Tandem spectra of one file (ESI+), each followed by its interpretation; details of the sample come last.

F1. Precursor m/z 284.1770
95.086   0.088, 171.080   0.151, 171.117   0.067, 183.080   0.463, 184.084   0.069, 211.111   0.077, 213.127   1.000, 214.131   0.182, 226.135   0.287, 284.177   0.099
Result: Low-mass fragments fit 171.117 C13H15+, 171.080 C12H11O+, 95.086 C7H11+. tR 8.6 min.

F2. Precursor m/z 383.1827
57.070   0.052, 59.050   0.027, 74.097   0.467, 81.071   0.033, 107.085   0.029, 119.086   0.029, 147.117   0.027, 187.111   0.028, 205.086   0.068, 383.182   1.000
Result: Ion formula C21H28NaO5+; adduct and structure open. Another ion of the same compound would help confirm this. tR 8.8 min.

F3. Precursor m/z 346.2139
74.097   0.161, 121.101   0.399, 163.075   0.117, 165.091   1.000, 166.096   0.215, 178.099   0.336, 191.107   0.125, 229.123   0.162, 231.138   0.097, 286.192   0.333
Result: Mass differences fit C2H4O2 to 286.192. Low-mass fragments fit 121.101 C9H13+, 74.097 C4H12N+. tR 8.7 min.

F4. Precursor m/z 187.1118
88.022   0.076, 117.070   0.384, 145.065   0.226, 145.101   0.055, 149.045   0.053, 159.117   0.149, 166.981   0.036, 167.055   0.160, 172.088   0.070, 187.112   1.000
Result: Tentative composition C13H15O+. tR 8.8 min.
Fragment ions: 117.070 = C9H9+ (C4H6O lost); 145.065 = C10H9O+ (C3H6 lost); 145.101 = C11H13+ (C2H2O lost); 159.117 = C12H15+ (CO lost); 172.088 = C12H12O+•; 187.112 = C13H15O+ (precursor)

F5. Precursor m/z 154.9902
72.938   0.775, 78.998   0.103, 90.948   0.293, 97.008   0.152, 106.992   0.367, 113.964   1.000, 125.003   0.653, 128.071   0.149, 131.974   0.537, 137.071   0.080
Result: Likely iron adduct ion: FeC4H7N2O+. tR 8.6 min.

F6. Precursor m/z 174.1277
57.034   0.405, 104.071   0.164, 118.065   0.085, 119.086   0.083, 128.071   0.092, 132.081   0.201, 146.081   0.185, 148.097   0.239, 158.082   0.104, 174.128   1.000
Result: Tentative composition C12H16N+. tR 8.8 min.

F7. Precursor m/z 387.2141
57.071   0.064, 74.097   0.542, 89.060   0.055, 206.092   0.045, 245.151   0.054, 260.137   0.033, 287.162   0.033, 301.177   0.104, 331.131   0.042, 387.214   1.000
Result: Tentative composition C21H32NaO5+. A better scan would help confirm this. tR 8.6 min.

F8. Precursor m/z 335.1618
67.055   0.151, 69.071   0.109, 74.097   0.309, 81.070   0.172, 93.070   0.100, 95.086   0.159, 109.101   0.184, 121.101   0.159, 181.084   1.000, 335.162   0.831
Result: Tentative composition C20H24NaO3+. Another ion of the same compound would help confirm this. tR 8.8 min.
Fragment ions: 67.055 = C5H7+; 69.071 = C5H9+; 81.070 = C6H9+; 93.070 = C7H9+; 95.086 = C7H11+; 109.101 = C8H13+; 121.101 = C9H13+; 181.084 = C8H14NaO3+; 335.162 = C20H24NaO3+ (precursor)

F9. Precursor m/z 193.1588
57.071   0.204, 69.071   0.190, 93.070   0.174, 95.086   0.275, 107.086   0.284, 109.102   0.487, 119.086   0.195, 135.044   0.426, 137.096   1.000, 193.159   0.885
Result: C13H21O+; most likely C13H20O as [M+H]+. No structure assigned. tR 8.7 min.
Fragment ions: 57.071 = C4H9+; 69.071 = C5H9+; 93.070 = C7H9+; 95.086 = C7H11+ (C6H10O lost); 107.086 = C8H11+ (C5H10O lost); 109.102 = C8H13+ (C5H8O lost); 119.086 = C9H11+ (C4H10O lost); 137.096 = C9H13O+ (C4H8 lost); 193.159 = C13H21O+ (precursor)

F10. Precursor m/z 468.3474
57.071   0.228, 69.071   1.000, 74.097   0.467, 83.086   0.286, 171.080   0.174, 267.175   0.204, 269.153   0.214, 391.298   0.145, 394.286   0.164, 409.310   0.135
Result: Tentative composition C30H46NO3+. tR 8.7 min.
Fragment ions: 57.071 = C4H9+; 69.071 = C5H9+; 74.097 = C4H12N+; 83.086 = C6H11+; 171.080 = C12H11O+; 267.175 = C19H23O+; 269.153 = C18H21O2+; 409.310 = C28H41O2+ (C2H5NO lost)

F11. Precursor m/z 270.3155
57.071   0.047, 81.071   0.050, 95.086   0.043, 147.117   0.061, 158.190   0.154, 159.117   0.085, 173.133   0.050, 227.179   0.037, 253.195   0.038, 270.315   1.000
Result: Tentative composition C18H40N+. tR 8.7 min.

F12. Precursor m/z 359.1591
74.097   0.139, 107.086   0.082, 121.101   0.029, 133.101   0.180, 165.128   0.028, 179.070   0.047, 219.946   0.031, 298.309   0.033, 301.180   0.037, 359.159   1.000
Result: Low-mass fragments fit 165.128 C11H17O+, 133.101 C10H13+, 121.101 C9H13+, 107.086 C8H11+, 74.097 C4H12N+. Formula candidates: C19H23N2O5+, score 0.13. tR 8.8 min.

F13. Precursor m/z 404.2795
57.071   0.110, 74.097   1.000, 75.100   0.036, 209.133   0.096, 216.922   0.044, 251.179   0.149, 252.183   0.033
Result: Ion formula C24H38NO4+; adduct and structure open. A better scan would help confirm this. tR 8.8 min.
Fragment ions: 57.071 = C4H9+; 74.097 = C4H12N+; 209.133 = C16H17+

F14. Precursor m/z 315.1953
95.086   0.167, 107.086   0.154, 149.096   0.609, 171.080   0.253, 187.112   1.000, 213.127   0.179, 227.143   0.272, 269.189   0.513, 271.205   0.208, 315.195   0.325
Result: C20H27O3+; most likely C20H26O3 as [M+H]+. No structure assigned. tR 8.6 min.
Candidates for C20H26O3 [M+H]+, with the chance of each: CC(C)c1ccc2c(c1)C(=O)CC1C(C)(C(=O)O)CCCC21C 0.29; 12-Oxograndiflorenic acid, C=C1CC23CCC4C(C)(C(=O)O)CCCC4(C)C2=CC(=O)C1C3 0.04; CC(C)c1ccc2c(c1)C(=O)CC1C(C)(C)CCCC21C(=O)O 0.04; something else 0.63
Fragment ions: 95.086 = C7H11+; 107.086 = C8H11+; 149.096 = C10H13O+; 171.080 = C12H11O+; 187.112 = C13H15O+; 213.127 = C15H17O+; 227.143 = C16H19O+ (C4H8O2 lost); 269.189 = C19H25O+ (CH2O2 lost); 315.195 = C20H27O3+ (precursor)

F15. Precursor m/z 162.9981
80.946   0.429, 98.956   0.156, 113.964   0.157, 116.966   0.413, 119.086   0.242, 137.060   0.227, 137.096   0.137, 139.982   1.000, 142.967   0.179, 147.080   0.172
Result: Reads as inorganic or metal-containing ion. A better scan would help confirm this. tR 8.8 min.

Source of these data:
Source given for the study: environmental samples
Mass spectrometer: Q Exactive HF
Preparation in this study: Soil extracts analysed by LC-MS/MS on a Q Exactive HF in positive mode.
Material: forest soil
Method: positive mode LC-MS/MS, Q Exactive HF
Setting: forest
Title: Tuebingen Forest Soil Meta-Metabolome
Accession: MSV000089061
